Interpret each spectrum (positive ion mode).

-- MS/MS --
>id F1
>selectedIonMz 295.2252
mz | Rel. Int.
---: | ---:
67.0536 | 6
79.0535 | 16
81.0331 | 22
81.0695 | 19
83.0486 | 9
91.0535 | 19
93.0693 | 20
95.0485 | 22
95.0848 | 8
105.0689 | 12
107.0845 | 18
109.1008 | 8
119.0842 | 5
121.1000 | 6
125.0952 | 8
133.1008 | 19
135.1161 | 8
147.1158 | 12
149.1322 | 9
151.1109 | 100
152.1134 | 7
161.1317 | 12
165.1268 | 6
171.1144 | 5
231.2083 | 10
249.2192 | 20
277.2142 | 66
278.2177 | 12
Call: Likely the lipid FA 18:3;O (C18H30O3, [M+H]+). Confidence 0.72. Retention 593 s.
Peaks:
  67.0536 = C5H7+
  79.0535 = C6H7+
  81.0331 = C5H5O+
  81.0695 = C6H9+
  83.0486 = C5H7O+
  91.0535 = C7H7+
  93.0693 = C7H9+
  95.0485 = C6H7O+
  95.0848 = C7H11+
  105.0689 = C8H9+
  107.0845 = C8H11+
  109.1008 = C8H13+
  119.0842 = C9H11+
  121.1000 = C9H13+
  125.0952 = C8H13O+
  133.1008 = C10H13+
  135.1161 = C10H15+
  147.1158 = C11H15+
  149.1322 = C11H17+
  151.1109 = C10H15O+
  161.1317 = C12H17+
  165.1268 = C11H17O+
  231.2083 = C17H27+
  249.2192 = C17H29O+
  277.2142 = C18H29O2+

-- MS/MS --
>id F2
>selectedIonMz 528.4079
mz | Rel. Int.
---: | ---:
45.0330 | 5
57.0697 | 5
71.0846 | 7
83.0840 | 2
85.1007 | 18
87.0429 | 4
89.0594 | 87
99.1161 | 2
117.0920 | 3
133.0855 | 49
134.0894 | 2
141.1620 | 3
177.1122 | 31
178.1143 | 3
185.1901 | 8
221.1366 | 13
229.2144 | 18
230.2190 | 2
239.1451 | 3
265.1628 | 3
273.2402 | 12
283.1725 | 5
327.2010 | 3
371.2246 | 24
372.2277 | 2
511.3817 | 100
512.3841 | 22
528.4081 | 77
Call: [M+NH4]+ of C26H54O9; a weak lead is CCCCCCCCCCOCCOCCOCCOCCOCCOCCOCCOCCO or something close to it. Class: Organooxygen compounds. Confidence 0.59. Retention 586 s.
Chance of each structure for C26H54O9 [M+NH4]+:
  0.59 CCCCCCCCCCOCCOCCOCCOCCOCCOCCOCCOCCO
  0.04 CC(C)CCCCCCCOCCOCCOCCOCCOCCOCCOCCOCCO
  0.37 something else
Peaks:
  45.0330 = C2H5O+
  57.0697 = C4H9+
  71.0846 = C5H11+
  85.1007 = C6H13+
  87.0429 = C4H7O2+
  89.0594 = C4H9O2+
  133.0855 = C6H13O3+
  177.1122 = C8H17O4+
  185.1901 = C12H25O+
  221.1366 = C10H21O5+
  229.2144 = C14H29O2+
  273.2402 = C16H33O3+
  283.1725 = C12H27O7+
  371.2246 = C16H35O9+
  511.3817 = C26H55O9+
  528.4081 = precursor

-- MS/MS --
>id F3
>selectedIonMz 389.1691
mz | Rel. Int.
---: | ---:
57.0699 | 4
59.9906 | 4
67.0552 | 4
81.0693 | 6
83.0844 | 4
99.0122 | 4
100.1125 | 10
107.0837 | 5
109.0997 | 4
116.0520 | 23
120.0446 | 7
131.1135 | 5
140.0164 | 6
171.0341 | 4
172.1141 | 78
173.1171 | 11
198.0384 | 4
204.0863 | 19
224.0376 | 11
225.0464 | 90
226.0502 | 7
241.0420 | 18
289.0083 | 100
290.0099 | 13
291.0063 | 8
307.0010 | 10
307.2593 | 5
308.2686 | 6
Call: Fragments with one fitting formula: 100.1125 C6H14N+, 81.0693 C6H9+. No formula scored well. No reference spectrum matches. Retention 591 s.

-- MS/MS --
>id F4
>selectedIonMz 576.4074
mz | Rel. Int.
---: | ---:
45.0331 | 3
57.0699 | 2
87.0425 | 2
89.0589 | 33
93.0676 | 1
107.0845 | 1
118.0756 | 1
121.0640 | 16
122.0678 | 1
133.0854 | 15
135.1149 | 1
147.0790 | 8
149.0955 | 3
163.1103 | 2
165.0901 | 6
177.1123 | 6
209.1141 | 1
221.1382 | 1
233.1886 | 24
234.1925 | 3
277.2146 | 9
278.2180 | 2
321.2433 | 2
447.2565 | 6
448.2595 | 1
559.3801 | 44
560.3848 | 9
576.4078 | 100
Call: [M+NH4]+ of C30H54O9, probably Anapoe-X-114, CC(C)(C)CC(C)(C)c1ccc(OCCOCCOCCOCCOCCOCCOCCOCCO)cc1. Class: Benzene and substituted derivatives. Confidence 0.74. Retention 588 s.
Chance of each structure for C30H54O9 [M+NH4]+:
  0.74 Anapoe-X-114, CC(C)(C)CC(C)(C)c1ccc(OCCOCCOCCOCCOCCOCCOCCOCCO)cc1
  0.04 CCCCCCCCc1ccc(OCCOCCOCCOCCOCCOCCOCCOCCO)cc1
  0.22 something else
Peaks:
  45.0331 = C2H5O+
  57.0699 = C4H9+ from *C(C)(C)C
  87.0425 = C4H7O2+
  89.0589 = C4H9O2+ from *CCOCCO
  121.0640 = C8H9O+
  133.0854 = C6H13O3+ from *CCOCCOCCO
  147.0790 = C10H11O+
  149.0955 = C10H13O+
  165.0901 = C10H13O2+
  177.1123 = C8H17O4+ from *CCOCCOCCOCCO
  233.1886 = C16H25O+ from *CCOc1ccc(C(C)(C)CC(C)(C)C)cc1
  277.2146 = C18H29O2+ from *CCOCCOc1ccc(C(C)(C)CC(C)(C)C)cc1
  447.2565 = C22H39O9+ from *c1ccc(OCCOCCOCCOCCOCCOCCOCCOCCO)cc1
  559.3801 = C30H55O9+
  576.4078 = precursor

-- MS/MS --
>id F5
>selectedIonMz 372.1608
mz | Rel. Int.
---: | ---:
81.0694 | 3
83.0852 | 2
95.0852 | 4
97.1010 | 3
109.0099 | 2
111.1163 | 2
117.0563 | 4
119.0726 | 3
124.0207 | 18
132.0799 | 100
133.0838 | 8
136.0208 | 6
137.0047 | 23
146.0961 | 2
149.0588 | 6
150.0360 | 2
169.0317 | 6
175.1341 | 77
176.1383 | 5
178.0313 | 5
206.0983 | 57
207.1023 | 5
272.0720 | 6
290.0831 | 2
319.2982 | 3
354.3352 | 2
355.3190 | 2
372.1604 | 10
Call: Likely formula C21H25NO3S ([M+H]+, ion C21H26NO3S+). Confidence 0.86. Retention 590 s.
Peaks:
  124.0207 = C6H6NS+
  132.0799 = C9H10N+
  136.0208 = C7H6NS+
  137.0047 = C7H5OS+
  149.0588 = C9H9O2+
  169.0317 = C8H9O2S+
  178.0313 = C9H8NOS+
  206.0983 = C12H16NS+
  272.0720 = C15H14NO2S+
  372.1604 = precursor

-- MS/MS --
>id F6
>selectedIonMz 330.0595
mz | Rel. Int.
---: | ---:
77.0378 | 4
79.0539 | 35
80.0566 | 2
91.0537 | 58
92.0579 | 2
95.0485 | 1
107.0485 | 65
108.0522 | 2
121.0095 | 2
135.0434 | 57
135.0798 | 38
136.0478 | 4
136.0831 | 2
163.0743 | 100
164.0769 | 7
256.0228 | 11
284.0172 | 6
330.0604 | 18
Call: [M+H]+ of C17H15NO2S2; best candidate, uncertain: ethyl 2-(1,3-benzothiazol-2-ylsulfanyl)-2-phenylacetate, CCOC(=O)C(Sc1nc2ccccc2s1)c1ccccc1. Confidence 0.67. Retention 598 s.
Chance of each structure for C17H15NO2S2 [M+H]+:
  0.67 ethyl 2-(1,3-benzothiazol-2-ylsulfanyl)-2-phenylacetate, CCOC(=O)C(Sc1nc2ccccc2s1)c1ccccc1
  0.33 something else
Peaks:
  79.0539 = C6H7+
  91.0537 = C7H7+
  107.0485 = C7H7O+
  135.0434 = C8H7O2+
  135.0798 = C9H11O+
  163.0743 = C10H11O2+
  256.0228 = C14H10NS2+
  284.0172 = C15H10NOS2+
  330.0604 = precursor

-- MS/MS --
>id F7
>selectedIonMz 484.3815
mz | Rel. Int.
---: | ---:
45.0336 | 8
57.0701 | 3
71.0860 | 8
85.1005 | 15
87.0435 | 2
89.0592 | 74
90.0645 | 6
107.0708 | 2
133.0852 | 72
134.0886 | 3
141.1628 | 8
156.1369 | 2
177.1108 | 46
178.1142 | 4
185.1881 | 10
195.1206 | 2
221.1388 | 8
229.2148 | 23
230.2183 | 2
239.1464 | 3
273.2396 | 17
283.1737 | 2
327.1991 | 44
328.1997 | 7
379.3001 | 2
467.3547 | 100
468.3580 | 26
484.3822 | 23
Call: [M+NH4]+ of C24H50O8; a weak lead is CCCCCCCCCCOCCOCCOCCOCCOCCOCCOCCO or something close to it. Confidence 0.64. Retention 587 s.
Chance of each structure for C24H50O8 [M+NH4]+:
  0.64 CCCCCCCCCCOCCOCCOCCOCCOCCOCCOCCO
  0.36 something else
Peaks:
  45.0336 = C2H5O+
  71.0860 = C5H11+
  85.1005 = C6H13+
  89.0592 = C4H9O2+
  133.0852 = C6H13O3+
  141.1628 = C10H21+
  177.1108 = C8H17O4+
  185.1881 = C12H25O+
  221.1388 = C10H21O5+
  229.2148 = C14H29O2+
  327.1991 = C14H31O8+
  467.3547 = C24H51O8+
  484.3822 = precursor

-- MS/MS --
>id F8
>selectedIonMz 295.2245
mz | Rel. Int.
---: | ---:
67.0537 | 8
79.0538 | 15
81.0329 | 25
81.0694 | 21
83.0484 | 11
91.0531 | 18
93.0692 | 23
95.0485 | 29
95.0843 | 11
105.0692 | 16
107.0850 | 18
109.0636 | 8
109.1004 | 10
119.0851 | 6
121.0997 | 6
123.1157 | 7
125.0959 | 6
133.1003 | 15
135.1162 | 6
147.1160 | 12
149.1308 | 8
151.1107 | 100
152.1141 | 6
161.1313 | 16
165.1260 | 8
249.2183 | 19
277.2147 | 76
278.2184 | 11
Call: Tentatively the lipid FA 18:3;O (C18H30O3, [M+H]+). Confidence 0.55. Retention 592 s.
Peaks:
  67.0537 = C5H7+
  79.0538 = C6H7+
  81.0329 = C5H5O+
  81.0694 = C6H9+
  83.0484 = C5H7O+
  91.0531 = C7H7+
  93.0692 = C7H9+
  95.0485 = C6H7O+
  95.0843 = C7H11+
  105.0692 = C8H9+
  107.0850 = C8H11+
  109.0636 = C7H9O+
  109.1004 = C8H13+
  119.0851 = C9H11+
  121.0997 = C9H13+
  123.1157 = C9H15+
  125.0959 = C8H13O+
  133.1003 = C10H13+
  135.1162 = C10H15+
  147.1160 = C11H15+
  149.1308 = C11H17+
  151.1107 = C10H15O+
  161.1313 = C12H17+
  165.1260 = C11H17O+
  249.2183 = C17H29O+
  277.2147 = C18H29O2+

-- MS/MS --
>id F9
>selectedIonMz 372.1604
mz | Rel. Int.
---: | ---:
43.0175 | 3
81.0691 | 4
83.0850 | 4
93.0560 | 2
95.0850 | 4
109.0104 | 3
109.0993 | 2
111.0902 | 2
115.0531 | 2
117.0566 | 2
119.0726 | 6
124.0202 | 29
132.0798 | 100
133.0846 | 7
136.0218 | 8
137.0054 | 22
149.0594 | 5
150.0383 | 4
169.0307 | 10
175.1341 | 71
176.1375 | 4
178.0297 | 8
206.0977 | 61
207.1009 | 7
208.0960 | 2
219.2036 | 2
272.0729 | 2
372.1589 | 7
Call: Likely formula C21H25NO3S ([M+H]+, ion C21H26NO3S+). Confidence 0.86. Retention 592 s.
Peaks:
  81.0691 = C6H9+
  83.0850 = C6H11+
  124.0202 = C6H6NS+
  132.0798 = C9H10N+
  136.0218 = C7H6NS+
  137.0054 = C7H5OS+
  149.0594 = C9H9O2+
  169.0307 = C8H9O2S+
  178.0297 = C9H8NOS+
  206.0977 = C12H16NS+
  372.1589 = precursor

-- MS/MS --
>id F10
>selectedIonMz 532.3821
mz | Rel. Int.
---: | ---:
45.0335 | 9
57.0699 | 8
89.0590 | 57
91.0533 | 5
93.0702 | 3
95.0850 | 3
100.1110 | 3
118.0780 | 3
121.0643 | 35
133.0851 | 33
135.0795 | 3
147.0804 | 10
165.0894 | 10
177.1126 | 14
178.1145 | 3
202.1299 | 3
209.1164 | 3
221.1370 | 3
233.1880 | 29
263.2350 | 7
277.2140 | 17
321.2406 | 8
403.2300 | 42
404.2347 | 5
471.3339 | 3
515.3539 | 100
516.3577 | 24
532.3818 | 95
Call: [M+NH4]+ of C28H50O8, probably CC(C)(C)CC(C)(C)c1ccc(OCCOCCOCCOCCOCCOCCOCCO)cc1. Confidence 0.75. Retention 590 s.
Chance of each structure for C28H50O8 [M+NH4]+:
  0.75 CC(C)(C)CC(C)(C)c1ccc(OCCOCCOCCOCCOCCOCCOCCO)cc1
  0.04 CCCCCC(C)(C)c1ccc(OCCOCCOCCOCCOCCOCCOCCO)cc1
  0.21 something else
Peaks:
  45.0335 = C2H5O+
  57.0699 = C4H9+ from *C(C)(C)C
  91.0533 = C7H7+
  121.0643 = C8H9O+
  147.0804 = C10H11O+
  165.0894 = C10H13O2+
  233.1880 = C16H25O+ from *CCOc1ccc(C(C)(C)CC(C)(C)C)cc1
  263.2350 = C18H31O+
  277.2140 = C18H29O2+ from *CCOCCOc1ccc(C(C)(C)CC(C)(C)C)cc1
  403.2300 = C20H35O8+ from *c1ccc(OCCOCCOCCOCCOCCOCCOCCO)cc1
  515.3539 = C28H51O8+
  532.3818 = precursor

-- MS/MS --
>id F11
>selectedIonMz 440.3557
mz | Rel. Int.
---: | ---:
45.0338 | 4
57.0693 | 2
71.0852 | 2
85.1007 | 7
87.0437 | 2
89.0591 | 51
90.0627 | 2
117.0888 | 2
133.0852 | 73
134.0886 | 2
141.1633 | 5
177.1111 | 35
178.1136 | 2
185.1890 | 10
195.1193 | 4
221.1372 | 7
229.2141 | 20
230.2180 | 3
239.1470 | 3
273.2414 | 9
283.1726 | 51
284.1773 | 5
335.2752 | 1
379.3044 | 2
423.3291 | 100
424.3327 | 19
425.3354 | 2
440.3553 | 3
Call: [M+NH4]+ of C22H46O7; a weak lead is CCCCCCCCCCOCCOCCOCCOCCOCCOCCO or something close to it. Confidence 0.62. Retention 586 s.
Chance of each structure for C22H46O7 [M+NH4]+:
  0.62 CCCCCCCCCCOCCOCCOCCOCCOCCOCCO
  0.05 CC(C)CCCCCCCOCCOCCOCCOCCOCCOCCO
  0.03 CCCCCC(CCC)COCCOCCOCCOCCOCCOCCO
  0.30 something else
Peaks:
  45.0338 = C2H5O+
  85.1007 = C6H13+
  89.0591 = C4H9O2+
  133.0852 = C6H13O3+
  141.1633 = C10H21+
  177.1111 = C8H17O4+
  185.1890 = C12H25O+
  221.1372 = C10H21O5+
  229.2141 = C14H29O2+
  283.1726 = C12H27O7+
  423.3291 = C22H47O7+
  440.3553 = precursor

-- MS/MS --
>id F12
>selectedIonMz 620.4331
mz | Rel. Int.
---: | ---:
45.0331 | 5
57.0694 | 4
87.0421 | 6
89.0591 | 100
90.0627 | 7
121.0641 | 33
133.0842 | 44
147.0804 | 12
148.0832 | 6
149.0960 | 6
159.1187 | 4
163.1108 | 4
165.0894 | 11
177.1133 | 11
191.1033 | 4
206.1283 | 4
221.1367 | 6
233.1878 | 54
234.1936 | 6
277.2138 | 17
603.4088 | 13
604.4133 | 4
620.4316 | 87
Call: [M+NH4]+ of C32H58O10; best candidate, uncertain: Igepal CA, CC(C)(C)CC(C)(C)c1ccc(OCCOCCOCCOCCOCCOCCOCCOCCOCCO)cc1. Confidence 0.55. Retention 589 s.
Chance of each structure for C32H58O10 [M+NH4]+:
  0.55 Igepal CA, CC(C)(C)CC(C)(C)c1ccc(OCCOCCOCCOCCOCCOCCOCCOCCOCCO)cc1
  0.13 CCCCCCCCc1ccc(OCCOCCOCCOCCOCCOCCOCCOCCOCCO)cc1
  0.32 something else
Peaks:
  45.0331 = C2H5O+
  57.0694 = C4H9+
  89.0591 = C4H9O2+
  121.0641 = C8H9O+
  133.0842 = C6H13O3+
  147.0804 = C10H11O+
  149.0960 = C10H13O+
  163.1108 = C11H15O+
  165.0894 = C10H13O2+
  221.1367 = C10H21O5+
  233.1878 = C16H25O+
  277.2138 = C18H29O2+
  603.4088 = C32H59O10+
  620.4316 = precursor

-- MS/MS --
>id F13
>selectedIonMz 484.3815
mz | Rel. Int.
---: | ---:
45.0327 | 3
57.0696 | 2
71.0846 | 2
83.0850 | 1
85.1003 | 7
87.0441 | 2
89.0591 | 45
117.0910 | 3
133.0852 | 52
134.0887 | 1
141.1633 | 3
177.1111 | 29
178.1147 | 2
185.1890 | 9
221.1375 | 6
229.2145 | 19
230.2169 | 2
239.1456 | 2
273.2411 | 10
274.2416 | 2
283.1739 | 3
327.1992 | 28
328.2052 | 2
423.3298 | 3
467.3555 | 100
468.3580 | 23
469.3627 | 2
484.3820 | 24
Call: [M+NH4]+ of C24H50O8; a weak lead is CCCCCCCCCCOCCOCCOCCOCCOCCOCCOCCO or something close to it. Class: Organooxygen compounds. Confidence 0.59. Retention 586 s.
Chance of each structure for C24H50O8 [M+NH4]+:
  0.59 CCCCCCCCCCOCCOCCOCCOCCOCCOCCOCCO
  0.06 CC(C)CCCCCCCOCCOCCOCCOCCOCCOCCOCCO
  0.35 something else
Peaks:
  85.1003 = C6H13+
  89.0591 = C4H9O2+
  133.0852 = C6H13O3+
  177.1111 = C8H17O4+
  185.1890 = C12H25O+
  221.1375 = C10H21O5+
  229.2145 = C14H29O2+
  327.1992 = C14H31O8+
  467.3555 = C24H51O8+
  484.3820 = precursor

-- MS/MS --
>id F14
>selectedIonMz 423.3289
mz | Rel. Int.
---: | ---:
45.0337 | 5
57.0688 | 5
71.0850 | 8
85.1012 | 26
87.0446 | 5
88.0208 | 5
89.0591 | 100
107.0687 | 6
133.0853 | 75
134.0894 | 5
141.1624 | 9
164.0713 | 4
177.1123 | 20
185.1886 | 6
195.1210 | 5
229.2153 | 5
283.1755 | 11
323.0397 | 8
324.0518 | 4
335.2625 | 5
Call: [M+H]+ of C22H46O7; a weak lead is CCCCCCCCCCOCCOCCOCCOCCOCCOCCO or something close to it. Class: Organooxygen compounds. Confidence 0.58. Retention 587 s.
Chance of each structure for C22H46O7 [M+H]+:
  0.58 CCCCCCCCCCOCCOCCOCCOCCOCCOCCO
  0.42 something else
Peaks:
  45.0337 = C2H5O+
  57.0688 = C4H9+
  71.0850 = C5H11+
  85.1012 = C6H13+
  87.0446 = C4H7O2+
  89.0591 = C4H9O2+
  107.0687 = C4H11O3+
  133.0853 = C6H13O3+
  141.1624 = C10H21+
  177.1123 = C8H17O4+
  185.1886 = C12H25O+
  195.1210 = C8H19O5+
  229.2153 = C14H29O2+
  283.1755 = C12H27O7+

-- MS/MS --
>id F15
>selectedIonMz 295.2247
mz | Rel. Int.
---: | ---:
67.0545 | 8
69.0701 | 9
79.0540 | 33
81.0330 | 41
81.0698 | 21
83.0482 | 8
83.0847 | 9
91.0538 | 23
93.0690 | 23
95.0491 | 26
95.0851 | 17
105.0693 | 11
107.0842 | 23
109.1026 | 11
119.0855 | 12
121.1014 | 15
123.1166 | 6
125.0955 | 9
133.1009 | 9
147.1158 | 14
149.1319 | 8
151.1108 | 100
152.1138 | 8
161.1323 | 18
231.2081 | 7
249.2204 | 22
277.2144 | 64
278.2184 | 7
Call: Likely the lipid FA 18:3;O (C18H30O3, [M+H]+). Confidence 0.71. Retention 594 s.
Peaks:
  67.0545 = C5H7+
  69.0701 = C5H9+
  79.0540 = C6H7+
  81.0330 = C5H5O+
  81.0698 = C6H9+
  83.0482 = C5H7O+
  83.0847 = C6H11+
  91.0538 = C7H7+
  93.0690 = C7H9+
  95.0491 = C6H7O+
  95.0851 = C7H11+
  105.0693 = C8H9+
  107.0842 = C8H11+
  119.0855 = C9H11+
  121.1014 = C9H13+
  123.1166 = C9H15+
  125.0955 = C8H13O+
  133.1009 = C10H13+
  147.1158 = C11H15+
  149.1319 = C11H17+
  151.1108 = C10H15O+
  161.1323 = C12H17+
  231.2081 = C17H27+
  249.2204 = C17H29O+
  277.2144 = C18H29O2+

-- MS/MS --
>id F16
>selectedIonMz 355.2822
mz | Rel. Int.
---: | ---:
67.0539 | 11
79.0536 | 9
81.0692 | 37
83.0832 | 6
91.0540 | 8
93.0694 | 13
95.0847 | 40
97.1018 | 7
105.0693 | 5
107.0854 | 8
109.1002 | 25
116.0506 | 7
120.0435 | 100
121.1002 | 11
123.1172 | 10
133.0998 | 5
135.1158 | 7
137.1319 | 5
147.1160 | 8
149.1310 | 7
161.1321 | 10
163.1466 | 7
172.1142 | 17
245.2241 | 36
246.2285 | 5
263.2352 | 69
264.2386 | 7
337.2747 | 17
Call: Best ion formula, uncertain: C21H39O4+. Confidence 0.84. Retention 597 s.
Peaks:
  67.0539 = C5H7+
  79.0536 = C6H7+
  81.0692 = C6H9+
  91.0540 = C7H7+
  93.0694 = C7H9+
  95.0847 = C7H11+
  97.1018 = C7H13+
  105.0693 = C8H9+
  107.0854 = C8H11+
  109.1002 = C8H13+
  121.1002 = C9H13+
  123.1172 = C9H15+
  133.0998 = C10H13+
  135.1158 = C10H15+
  137.1319 = C10H17+
  147.1160 = C11H15+
  149.1310 = C11H17+
  161.1321 = C12H17+
  163.1466 = C12H19+
  245.2241 = C18H29+
  263.2352 = C18H31O+

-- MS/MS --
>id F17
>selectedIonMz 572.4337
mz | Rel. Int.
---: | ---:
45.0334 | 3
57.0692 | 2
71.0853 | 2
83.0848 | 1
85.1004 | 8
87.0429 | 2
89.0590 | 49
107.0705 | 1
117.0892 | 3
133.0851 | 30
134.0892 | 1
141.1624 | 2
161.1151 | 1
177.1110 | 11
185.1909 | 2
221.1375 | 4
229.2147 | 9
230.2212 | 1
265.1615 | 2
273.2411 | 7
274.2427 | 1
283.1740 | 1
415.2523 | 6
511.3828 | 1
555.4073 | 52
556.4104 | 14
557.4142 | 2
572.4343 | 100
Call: [M+NH4]+ of C28H58O10; a weak lead is CCCCCCCCCCOCCOCCOCCOCCOCCOCCOCCOCCOCCO or something close to it. Confidence 0.51. Retention 585 s.
Chance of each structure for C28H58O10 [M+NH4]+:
  0.38 CCCCCCCCCCOCCOCCOCCOCCOCCOCCOCCOCCOCCO
  0.62 something else
Peaks:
  45.0334 = C2H5O+
  71.0853 = C5H11+
  85.1004 = C6H13+
  87.0429 = C4H7O2+
  89.0590 = C4H9O2+
  117.0892 = C6H13O2+
  133.0851 = C6H13O3+
  177.1110 = C8H17O4+
  221.1375 = C10H21O5+
  229.2147 = C14H29O2+
  273.2411 = C16H33O3+
  415.2523 = C18H39O10+
  555.4073 = C28H59O10+
  572.4343 = precursor

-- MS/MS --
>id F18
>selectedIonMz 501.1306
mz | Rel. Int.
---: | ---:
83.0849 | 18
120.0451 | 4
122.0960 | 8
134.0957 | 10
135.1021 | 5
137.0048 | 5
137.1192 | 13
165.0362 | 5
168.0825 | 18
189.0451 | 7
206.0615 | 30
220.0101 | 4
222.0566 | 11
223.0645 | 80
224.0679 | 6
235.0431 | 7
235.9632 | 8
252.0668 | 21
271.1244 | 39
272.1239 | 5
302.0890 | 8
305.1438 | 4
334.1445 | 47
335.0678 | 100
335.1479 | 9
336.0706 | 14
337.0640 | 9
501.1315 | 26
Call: Fragments with one fitting formula: 134.0957 C9H12N+, 122.0960 C8H12N+, 83.0849 C6H11+. No formula scored well. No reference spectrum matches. Retention 596 s.

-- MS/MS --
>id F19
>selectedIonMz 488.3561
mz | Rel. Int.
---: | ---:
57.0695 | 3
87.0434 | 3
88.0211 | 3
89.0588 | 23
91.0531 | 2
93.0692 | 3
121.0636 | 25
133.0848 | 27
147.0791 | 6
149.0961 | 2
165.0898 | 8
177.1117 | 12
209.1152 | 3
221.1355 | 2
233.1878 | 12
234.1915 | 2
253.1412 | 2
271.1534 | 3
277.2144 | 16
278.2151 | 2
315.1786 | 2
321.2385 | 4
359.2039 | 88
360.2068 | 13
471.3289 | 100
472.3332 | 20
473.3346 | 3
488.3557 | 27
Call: [M+NH4]+ of C26H46O7, probably CC(C)(C)CC(C)(C)c1ccc(OCCOCCOCCOCCOCCOCCO)cc1. Confidence 0.77. Retention 590 s.
Chance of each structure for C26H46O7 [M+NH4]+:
  0.77 CC(C)(C)CC(C)(C)c1ccc(OCCOCCOCCOCCOCCOCCO)cc1
  0.23 something else
Peaks:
  121.0636 = C8H9O+
  147.0791 = C10H11O+
  165.0898 = C10H13O2+
  233.1878 = C16H25O+ from *CCOc1ccc(C(C)(C)CC(C)(C)C)cc1
  359.2039 = C18H31O7+ from *c1ccc(OCCOCCOCCOCCOCCOCCO)cc1
  471.3289 = C26H47O7+
  488.3557 = precursor

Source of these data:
MS platform: ESI-qQTOF Impact II
Run details: medium: A1 medium; run type: medium control
Data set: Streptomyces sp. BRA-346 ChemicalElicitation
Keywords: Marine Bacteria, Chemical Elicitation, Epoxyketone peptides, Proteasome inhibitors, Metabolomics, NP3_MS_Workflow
